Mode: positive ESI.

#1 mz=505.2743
445.146 -- 0.272
350.144 -- 0.117 <C15H20N5O5+>
291.078 -- 0.099
282.179 -- 0.166 <C14H24N3O3+>
252.093 -- 0.138
251.089 -- 1.000
250.081 -- 0.156 <C11H12N3O4+>
207.063 -- 0.093
204.077 -- 0.088
200.126 -- 0.096 <C10H18NO3+>
183.147 -- 0.102 <C10H19N2O+>
137.058 -- 0.164
129.100 -- 0.128
107.048 -- 0.212 <C7H7O+>
Best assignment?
Tentative composition C24H37N6O6+. This spectrum alone may not be enough to confirm it. (p = 0.58). Eluted at 234 s.

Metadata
Source given for the study: food metagenome
Mass spectrometer: maXis
Material: food and beverage
Extract: ethanol
Method: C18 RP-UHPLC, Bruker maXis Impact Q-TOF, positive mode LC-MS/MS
Data set: Global Foodomics dataset 3500
Keywords: food
